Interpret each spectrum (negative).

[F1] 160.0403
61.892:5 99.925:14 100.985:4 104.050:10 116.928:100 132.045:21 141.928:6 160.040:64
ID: Tentative composition C9H6NO2-. This scan alone may not settle the call. Some main peaks are unassigned, so the spectrum may be mixed. RT 5.8 min. CE 35.

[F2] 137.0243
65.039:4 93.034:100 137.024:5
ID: Ion C7H5O3-, likely [M-H]- of C7H6O3; structure open. RT 6.0 min. CE 35.
Structure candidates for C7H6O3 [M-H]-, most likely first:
Salicylic acid, O=C(O)c1ccccc1O: 0.30
3-hydroxybenzoic acid, O=C(O)c1cccc(O)c1: 0.08
4-oxocyclohexa-2,5-diene-1-carboxylic acid, O=C1C=CC(C(=O)O)C=C1: 0.06
other: 0.56
Peaks:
65.039 C5H5- (loss of C2O3)
93.034 C6H5O- (loss of CO2)
137.024 C7H5O3- precursor

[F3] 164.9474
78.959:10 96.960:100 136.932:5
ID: Likely inorganic or metal-containing ion. The spectrum may be mixed. RT 6.0 min. CE 35.

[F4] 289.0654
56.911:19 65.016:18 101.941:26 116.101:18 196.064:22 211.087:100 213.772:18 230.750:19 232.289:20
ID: Tentative composition C14H13N2O3S-. RT 6.1 min. CE 35.

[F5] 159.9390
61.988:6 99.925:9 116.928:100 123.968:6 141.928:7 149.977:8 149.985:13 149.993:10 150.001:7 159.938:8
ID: Likely inorganic or metal-containing ion. RT 6.1 min. CE 35.

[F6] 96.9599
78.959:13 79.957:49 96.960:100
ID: Ion formula HO4S-; adduct and structure open. May be an in-source fragment. RT 6.2 min. CE 35.

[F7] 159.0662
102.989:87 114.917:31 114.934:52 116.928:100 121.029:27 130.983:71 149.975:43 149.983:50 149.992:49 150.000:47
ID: Ion formula C7H11O4-; adduct and structure open. This scan alone may not settle the call. Some main peaks are unassigned, so the spectrum may be mixed. The spectrum may be mixed. RT 6.3 min. CE 35.

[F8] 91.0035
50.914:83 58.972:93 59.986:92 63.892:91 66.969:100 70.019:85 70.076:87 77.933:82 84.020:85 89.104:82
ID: Likely inorganic or metal-containing ion. RT 6.4 min. CE 35.

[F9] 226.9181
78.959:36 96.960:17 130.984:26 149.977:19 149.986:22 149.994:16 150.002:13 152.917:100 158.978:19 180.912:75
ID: Likely inorganic or metal-containing ion. RT 6.4 min. CE 35.

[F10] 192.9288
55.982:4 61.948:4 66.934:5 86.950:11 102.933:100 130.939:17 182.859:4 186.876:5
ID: Likely inorganic or metal-containing ion. RT 6.6 min. CE 35.

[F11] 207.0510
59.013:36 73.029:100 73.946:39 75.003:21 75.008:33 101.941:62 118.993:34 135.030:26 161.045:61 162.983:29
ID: Ion formula C7H11O7-; adduct and structure open. Some main peaks are unassigned, so the spectrum may be mixed. RT 6.6 min. CE 35.

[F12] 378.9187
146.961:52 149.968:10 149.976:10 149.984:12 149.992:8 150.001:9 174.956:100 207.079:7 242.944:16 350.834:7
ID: Likely inorganic or metal-containing ion. RT 6.6 min. CE 35.

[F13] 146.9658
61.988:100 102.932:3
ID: Likely inorganic or metal-containing ion. This scan alone may not settle the call. RT 6.7 min. CE 35.

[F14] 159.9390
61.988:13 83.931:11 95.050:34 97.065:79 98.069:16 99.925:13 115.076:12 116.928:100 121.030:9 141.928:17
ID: Likely inorganic or metal-containing ion. This scan alone may not settle the call. RT 6.8 min. CE 35.

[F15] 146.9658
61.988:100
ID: Likely inorganic or metal-containing ion. This scan alone may not settle the call. RT 6.8 min. CE 35.

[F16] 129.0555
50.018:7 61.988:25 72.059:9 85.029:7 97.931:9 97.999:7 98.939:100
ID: Tentative composition C6H9O3-. This scan alone may not settle the call. Some main peaks are unassigned, so the spectrum may be mixed. RT 6.8 min. CE 35.

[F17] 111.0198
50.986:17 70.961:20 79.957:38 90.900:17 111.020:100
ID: Likely inorganic or metal-containing ion. RT 6.9 min. CE 35.

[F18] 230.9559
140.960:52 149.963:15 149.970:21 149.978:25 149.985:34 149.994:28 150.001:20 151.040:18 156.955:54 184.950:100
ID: Likely inorganic or metal-containing ion. RT 6.9 min. CE 35.

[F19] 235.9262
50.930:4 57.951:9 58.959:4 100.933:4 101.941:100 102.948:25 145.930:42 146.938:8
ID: Likely inorganic or metal-containing ion. RT 7.0 min. CE 35.

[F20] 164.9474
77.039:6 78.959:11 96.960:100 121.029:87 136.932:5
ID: Likely inorganic or metal-containing ion. The spectrum may be mixed. RT 7.1 min. CE 35.

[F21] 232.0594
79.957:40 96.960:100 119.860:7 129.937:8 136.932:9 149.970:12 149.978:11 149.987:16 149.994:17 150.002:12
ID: Likely inorganic or metal-containing ion. The spectrum may be mixed. RT 7.2 min. CE 35.

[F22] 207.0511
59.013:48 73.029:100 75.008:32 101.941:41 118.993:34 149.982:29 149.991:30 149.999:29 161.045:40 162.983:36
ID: Ion formula C7H11O7-; adduct and structure open. This scan alone may not settle the call. Some main peaks are unassigned, so the spectrum may be mixed. RT 7.2 min. CE 35.

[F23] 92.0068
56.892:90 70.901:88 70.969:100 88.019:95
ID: Likely inorganic or metal-containing ion. RT 7.3 min. CE 35.

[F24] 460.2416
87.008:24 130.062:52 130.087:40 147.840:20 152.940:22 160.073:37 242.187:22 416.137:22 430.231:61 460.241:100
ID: Ion C19H34N5O8-, likely [M-H]- of C19H35N5O8; structure open. This scan alone may not settle the call. RT 7.3 min. CE 35.
Peaks:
87.008 C3H3O3-
130.062 C4H8N3O2-
130.087 C6H12NO2-
160.073 C5H10N3O3-
242.187 C12H24N3O2-
430.231 C18H32N5O7- (loss of CH2O)
460.241 C19H34N5O8- precursor

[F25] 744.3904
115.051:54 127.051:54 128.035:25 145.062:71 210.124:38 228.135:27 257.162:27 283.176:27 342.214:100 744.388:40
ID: No confident formula. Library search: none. RT 7.3 min. CE 35.

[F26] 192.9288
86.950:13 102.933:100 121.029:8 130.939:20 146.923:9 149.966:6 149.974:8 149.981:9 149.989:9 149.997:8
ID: Likely inorganic or metal-containing ion. RT 7.4 min. CE 35.

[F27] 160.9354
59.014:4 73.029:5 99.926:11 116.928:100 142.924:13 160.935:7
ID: Likely inorganic or metal-containing ion. RT 7.5 min. CE 35.

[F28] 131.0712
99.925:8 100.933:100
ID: Likely inorganic or metal-containing ion. The spectrum may be mixed. RT 7.6 min. CE 35.

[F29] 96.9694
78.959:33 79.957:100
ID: Likely inorganic or metal-containing ion. The spectrum may be mixed. RT 7.6 min. CE 35.

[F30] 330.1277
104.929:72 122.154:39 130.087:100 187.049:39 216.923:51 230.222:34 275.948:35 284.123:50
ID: Ion formula C15H21O8-; adduct and structure open. What was isolated is the M+1 isotope of that ion. RT 7.6 min. CE 35.

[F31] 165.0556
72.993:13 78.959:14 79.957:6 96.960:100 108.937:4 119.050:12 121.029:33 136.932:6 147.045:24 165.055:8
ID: Ion formula C9H9O3-; adduct and structure open. Some main peaks are unassigned, so the spectrum may be mixed. The spectrum may be mixed. RT 7.6 min. CE 35.

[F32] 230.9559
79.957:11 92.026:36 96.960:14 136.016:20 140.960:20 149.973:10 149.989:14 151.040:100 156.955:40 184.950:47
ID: Likely inorganic or metal-containing ion. The spectrum may be mixed. RT 7.6 min. CE 35.

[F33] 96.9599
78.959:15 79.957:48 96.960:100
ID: Ion formula HO4S-; adduct and structure open. May be an in-source fragment. RT 7.7 min. CE 35.

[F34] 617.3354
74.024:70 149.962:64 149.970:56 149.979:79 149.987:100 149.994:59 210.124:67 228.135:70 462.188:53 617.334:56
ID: Ion C26H46N7O10-, likely [M-H]- of C26H47N7O10; structure open. Likely class: Carboxylic acids and derivatives. What was isolated is the M+1 isotope of that ion. RT 7.7 min. CE 35.

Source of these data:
Species: Homo sapiens
MS platform: Thermo Fusion Tribrid Orbitrap
Preparation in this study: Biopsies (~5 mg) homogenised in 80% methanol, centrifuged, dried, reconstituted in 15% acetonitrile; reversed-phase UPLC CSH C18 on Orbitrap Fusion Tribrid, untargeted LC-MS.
Clinical group: non-IBD control
Material: colon biopsy
Treatment: none (non-IBD control)
This injection: factor: Control; sample source: Biopsy
Project: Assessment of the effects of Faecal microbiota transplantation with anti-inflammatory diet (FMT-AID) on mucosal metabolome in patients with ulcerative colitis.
